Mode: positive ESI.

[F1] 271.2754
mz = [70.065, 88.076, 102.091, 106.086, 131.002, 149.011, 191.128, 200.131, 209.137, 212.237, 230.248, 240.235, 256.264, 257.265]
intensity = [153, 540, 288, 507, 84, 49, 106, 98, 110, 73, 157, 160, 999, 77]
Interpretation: Composition C16H35N2O+; not identified further. A better scan would help confirm this. RT = 5.3 min

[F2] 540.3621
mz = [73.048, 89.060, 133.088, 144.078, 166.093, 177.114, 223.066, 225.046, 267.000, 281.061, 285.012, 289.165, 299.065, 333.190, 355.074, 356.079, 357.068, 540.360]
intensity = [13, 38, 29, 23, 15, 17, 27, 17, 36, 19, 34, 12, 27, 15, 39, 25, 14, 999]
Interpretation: Low-mass fragments fit 89.060 C4H9O2+. Possible markers: 89.060 (polyethylene glycol unit). RT = 8.4 min

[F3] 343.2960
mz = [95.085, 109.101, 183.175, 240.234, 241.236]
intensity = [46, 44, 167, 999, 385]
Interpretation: Best ion formula, uncertain: C19H39N2O3+. A better scan would help confirm this. RT = 5.3 min

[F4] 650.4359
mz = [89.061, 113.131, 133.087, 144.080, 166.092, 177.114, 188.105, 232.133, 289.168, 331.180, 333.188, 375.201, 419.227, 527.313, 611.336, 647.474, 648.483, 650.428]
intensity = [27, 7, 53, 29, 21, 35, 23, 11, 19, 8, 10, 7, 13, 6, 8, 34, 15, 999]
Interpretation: Low-mass fragments fit 144.080 C10H10N+. RT = 8.3 min

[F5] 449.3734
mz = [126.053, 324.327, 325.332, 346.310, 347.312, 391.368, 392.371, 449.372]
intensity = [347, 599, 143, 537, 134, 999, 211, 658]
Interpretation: Tentatively carboxymethyl-dimethyl-[3-(octadecanoylamino)propyl]azanium, CCCCCCCCCCCCCCCCCC(=O)NCCC[N+](C)(C)CC(=O)[O-] or a related isomer (C25H50N2O3, [M+Na]+). Estimated probability 0.56. RT = 7.2 min.
Structure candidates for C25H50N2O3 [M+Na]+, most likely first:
carboxymethyl-dimethyl-[3-(octadecanoylamino)propyl]azanium, CCCCCCCCCCCCCCCCCC(=O)NCCC[N+](C)(C)CC(=O)[O-], p=0.56
other, p=0.44

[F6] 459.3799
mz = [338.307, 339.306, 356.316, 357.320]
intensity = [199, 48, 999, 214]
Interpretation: Tentatively CCCCCCCCC(O)C(O)CCCCCCCC(=O)NCCC[N+](C)(C)CC(=O)[O-] or a related isomer (C25H50N2O5, [M+H]+). Estimated probability 0.61. RT = 5.1 min.
Structure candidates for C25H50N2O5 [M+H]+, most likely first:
CCCCCCCCC(O)C(O)CCCCCCCC(=O)NCCC[N+](C)(C)CC(=O)[O-], p=0.61
other, p=0.39

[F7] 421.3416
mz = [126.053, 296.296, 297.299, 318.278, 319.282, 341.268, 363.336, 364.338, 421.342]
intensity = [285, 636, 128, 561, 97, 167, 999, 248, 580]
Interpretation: Tentatively pendecamaine, CCCCCCCCCCCCCCCC(=O)NCCC[N+](C)(C)CC(=O)[O-] or a related isomer (C23H46N2O3, [M+Na]+). Estimated probability 0.62. RT = 6.5 min.
Structure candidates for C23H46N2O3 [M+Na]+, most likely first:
pendecamaine, CCCCCCCCCCCCCCCC(=O)NCCC[N+](C)(C)CC(=O)[O-], p=0.62
other, p=0.38

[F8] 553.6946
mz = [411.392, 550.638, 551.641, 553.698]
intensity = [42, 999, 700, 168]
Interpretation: Reads as inorganic or metal-containing ion. Estimated probability 0.65. RT = 8.8 min

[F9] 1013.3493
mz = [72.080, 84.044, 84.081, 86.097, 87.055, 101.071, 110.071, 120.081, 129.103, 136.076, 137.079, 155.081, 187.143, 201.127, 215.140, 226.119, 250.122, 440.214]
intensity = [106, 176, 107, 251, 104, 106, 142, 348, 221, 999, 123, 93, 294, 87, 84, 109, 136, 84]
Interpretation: Low-mass fragments fit 136.076 C8H10NO+, 120.081 C8H10N+, 110.071 C5H8N3+, 101.071 C4H9N2O+, 87.055 C3H7N2O+, 86.097 C5H12N+, 84.081 C5H10N+, 84.044 C4H6NO+. Possible markers: 136.076 (tyrosine immonium), 120.081 (phenylalanine immonium), 86.097 (leucine or isoleucine immonium). RT = 5.0 min

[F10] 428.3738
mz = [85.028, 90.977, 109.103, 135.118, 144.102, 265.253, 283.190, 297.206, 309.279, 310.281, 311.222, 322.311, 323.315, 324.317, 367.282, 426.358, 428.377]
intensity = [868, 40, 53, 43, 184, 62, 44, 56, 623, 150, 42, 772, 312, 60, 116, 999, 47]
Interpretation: Composition C25H50NO4+; not identified further. Estimated probability 0.91. RT = 6.9 min.
Structure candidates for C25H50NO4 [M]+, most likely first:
CCCCCCCCCCCCCCCCOC(=O)CC(C[N+](C)(C)C)OC(C)=O (in silico), p=0.10
other, p=0.90

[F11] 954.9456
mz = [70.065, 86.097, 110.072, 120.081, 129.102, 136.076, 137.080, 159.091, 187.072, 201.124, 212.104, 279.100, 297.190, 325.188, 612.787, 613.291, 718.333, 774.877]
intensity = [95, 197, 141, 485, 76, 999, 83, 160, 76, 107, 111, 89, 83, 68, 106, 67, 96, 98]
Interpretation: Low-mass fragments fit 136.076 C8H10NO+, 129.102 C6H13N2O+, 120.081 C8H10N+, 86.097 C5H12N+, 70.065 C4H8N+. Possible markers: 136.076 (tyrosine immonium), 120.081 (phenylalanine immonium), 86.097 (leucine or isoleucine immonium). RT = 5.0 min

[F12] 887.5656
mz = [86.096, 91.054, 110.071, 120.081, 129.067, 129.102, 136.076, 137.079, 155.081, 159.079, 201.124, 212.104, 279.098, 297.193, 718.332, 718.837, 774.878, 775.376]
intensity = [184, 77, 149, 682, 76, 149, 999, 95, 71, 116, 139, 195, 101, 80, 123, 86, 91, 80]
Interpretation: Low-mass fragments fit 155.081 C7H11N2O2+, 136.076 C8H10NO+, 129.102 C6H13N2O+, 120.081 C8H10N+, 110.071 C5H8N3+, 91.054 C7H7+, 86.096 C5H12N+. Possible markers: 136.076 (tyrosine immonium), 120.081 (phenylalanine immonium), 86.096 (leucine or isoleucine immonium). RT = 4.9 min

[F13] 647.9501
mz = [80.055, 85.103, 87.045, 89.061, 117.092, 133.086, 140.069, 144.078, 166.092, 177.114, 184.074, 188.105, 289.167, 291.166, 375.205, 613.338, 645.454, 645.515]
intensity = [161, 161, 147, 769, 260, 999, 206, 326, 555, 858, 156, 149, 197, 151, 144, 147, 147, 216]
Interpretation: Low-mass fragments fit 133.086 C6H13O3+, 87.045 C4H7O2+. Possible markers: 133.086 (polyethylene glycol unit). RT = 8.3 min

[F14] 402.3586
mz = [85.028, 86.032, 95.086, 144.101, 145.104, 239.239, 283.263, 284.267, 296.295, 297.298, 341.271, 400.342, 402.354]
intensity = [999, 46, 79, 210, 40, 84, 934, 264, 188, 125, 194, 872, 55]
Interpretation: Best ion formula, uncertain: C23H48NO4+. A better scan would help confirm this. Estimated probability 0.89. RT = 6.7 min.
Structure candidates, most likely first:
2-hexadecanoyloxyethyl-bis(2-hydroxyethyl)-methylazanium, CCCCCCCCCCCCCCCC(=O)OCC[N+](C)(CCO)CCO as [M]+, p=0.09
CCCCCCCCCCCCCCCC(=O)OCCN(C)CCOCCO as [M+H]+ (in silico), p=0.07
other, p=0.84

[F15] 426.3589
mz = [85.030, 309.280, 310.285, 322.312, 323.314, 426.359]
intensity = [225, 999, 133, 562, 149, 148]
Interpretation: Best ion formula, uncertain: C25H48NO4+. Estimated probability 0.77. RT = 6.9 min

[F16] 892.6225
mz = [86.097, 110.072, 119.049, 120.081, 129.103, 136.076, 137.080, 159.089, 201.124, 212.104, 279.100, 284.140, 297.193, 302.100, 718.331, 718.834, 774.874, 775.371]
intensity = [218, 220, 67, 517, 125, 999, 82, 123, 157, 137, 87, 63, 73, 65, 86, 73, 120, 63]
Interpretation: Low-mass fragments fit 136.076 C8H10NO+, 120.081 C8H10N+, 86.097 C5H12N+. Possible markers: 136.076 (tyrosine immonium), 120.081 (phenylalanine immonium), 86.097 (leucine or isoleucine immonium). RT = 4.9 min

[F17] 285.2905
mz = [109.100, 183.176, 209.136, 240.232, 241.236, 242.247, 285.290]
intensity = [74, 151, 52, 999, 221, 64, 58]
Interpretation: C17H37N2O+; most likely C17H36N2O as [M+H]+. No structure assigned. A better scan would help confirm this. Estimated probability 0.75. RT = 5.3 min.
Structure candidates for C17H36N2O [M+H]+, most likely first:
N-[3-(Dimethylamino)propyl]dodecanamide, CCCCCCCCCCCC(=O)NCCCN(C)C, p=0.38
N-[2-(dimethylamino)ethyl]tridecanamide, CCCCCCCCCCCCC(=O)NCCN(C)C, p=0.10
N-[3-(ethylamino)propyl]dodecanamide, CCCCCCCCCCCC(=O)NCCCNCC, p=0.07
other, p=0.45

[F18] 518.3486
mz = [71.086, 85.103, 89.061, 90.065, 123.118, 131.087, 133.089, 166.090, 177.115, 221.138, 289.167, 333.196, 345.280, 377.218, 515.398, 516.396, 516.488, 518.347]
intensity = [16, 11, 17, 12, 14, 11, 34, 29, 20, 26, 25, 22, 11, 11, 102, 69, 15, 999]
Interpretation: Low-mass fragments fit 123.118 C9H15+, 71.086 C5H11+. RT = 8.4 min

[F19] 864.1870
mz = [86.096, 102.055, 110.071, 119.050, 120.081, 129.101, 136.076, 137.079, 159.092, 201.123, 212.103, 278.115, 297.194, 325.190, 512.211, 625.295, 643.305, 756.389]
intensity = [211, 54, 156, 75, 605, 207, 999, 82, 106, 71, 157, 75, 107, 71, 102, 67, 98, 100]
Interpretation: Low-mass fragments fit 136.076 C8H10NO+, 120.081 C8H10N+, 110.071 C5H8N3+, 102.055 C4H8NO2+, 86.096 C5H12N+. Possible markers: 136.076 (tyrosine immonium), 120.081 (phenylalanine immonium), 110.071 (histidine immonium). RT = 5.0 min

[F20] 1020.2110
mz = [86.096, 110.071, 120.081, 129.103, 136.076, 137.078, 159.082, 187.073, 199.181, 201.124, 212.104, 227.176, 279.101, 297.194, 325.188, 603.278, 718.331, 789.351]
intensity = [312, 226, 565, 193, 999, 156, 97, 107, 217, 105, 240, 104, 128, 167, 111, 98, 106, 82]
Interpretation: Low-mass fragments fit 136.076 C8H10NO+, 129.103 C6H13N2O+, 120.081 C8H10N+, 110.071 C5H8N3+, 86.096 C5H12N+. Possible markers: 136.076 (tyrosine immonium), 120.081 (phenylalanine immonium), 110.071 (histidine immonium). RT = 5.0 min

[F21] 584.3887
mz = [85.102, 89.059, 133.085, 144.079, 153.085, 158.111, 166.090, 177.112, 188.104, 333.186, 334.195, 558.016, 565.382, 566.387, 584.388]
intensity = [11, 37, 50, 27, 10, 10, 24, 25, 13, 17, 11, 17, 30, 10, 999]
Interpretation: Low-mass fragments fit 89.059 C4H9O2+, 85.102 C6H13+. Possible markers: 89.059 (polyethylene glycol unit). RT = 8.3 min

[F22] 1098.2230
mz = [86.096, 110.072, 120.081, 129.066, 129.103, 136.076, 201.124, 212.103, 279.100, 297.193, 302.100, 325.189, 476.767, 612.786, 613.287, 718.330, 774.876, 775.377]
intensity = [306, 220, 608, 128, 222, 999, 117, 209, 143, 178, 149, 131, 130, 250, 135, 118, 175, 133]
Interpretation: Low-mass fragments fit 136.076 C8H10NO+, 129.103 C6H13N2O+, 129.066 C5H9N2O2+, 120.081 C8H10N+, 86.096 C5H12N+. Possible markers: 136.076 (tyrosine immonium), 120.081 (phenylalanine immonium), 86.096 (leucine or isoleucine immonium). RT = 4.9 min

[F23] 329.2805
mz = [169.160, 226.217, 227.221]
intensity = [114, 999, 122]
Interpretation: Composition C18H37N2O3+; not identified further. Estimated probability 0.99. RT = 5.0 min.
Structure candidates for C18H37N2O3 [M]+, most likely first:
carboxymethyl-dimethyl-[3-(undecanoylamino)propyl]azanium, CCCCCCCCCCC(=O)NCCC[N+](C)(C)CC(=O)O, p=0.30
other, p=0.70

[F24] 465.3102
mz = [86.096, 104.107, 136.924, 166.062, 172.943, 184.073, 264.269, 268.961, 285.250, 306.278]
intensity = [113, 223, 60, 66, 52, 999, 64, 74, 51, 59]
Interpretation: Best ion formula, uncertain: C22H46N2O6P+. Estimated probability 0.70. RT = 6.0 min

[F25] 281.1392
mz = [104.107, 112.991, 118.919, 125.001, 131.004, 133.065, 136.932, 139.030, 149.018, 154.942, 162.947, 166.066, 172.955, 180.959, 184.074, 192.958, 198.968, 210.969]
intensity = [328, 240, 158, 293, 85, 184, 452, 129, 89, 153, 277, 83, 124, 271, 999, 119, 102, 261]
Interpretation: Low-mass fragments fit 104.107 C5H14NO+. Possible markers: 104.107 (choline). RT = 6.4 min

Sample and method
Source: Homo sapiens
MS platform: maXis
Study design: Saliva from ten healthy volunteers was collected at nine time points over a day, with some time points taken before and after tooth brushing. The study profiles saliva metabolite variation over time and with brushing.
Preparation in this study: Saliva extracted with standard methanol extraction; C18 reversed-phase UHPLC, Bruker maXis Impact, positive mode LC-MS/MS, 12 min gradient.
Material: saliva
Treatment: after tooth brushing
Time: time point 2
Extract: methanol
Study: SEED - Saliva Metabolomics
Keywords: SEED, Saliva
Repository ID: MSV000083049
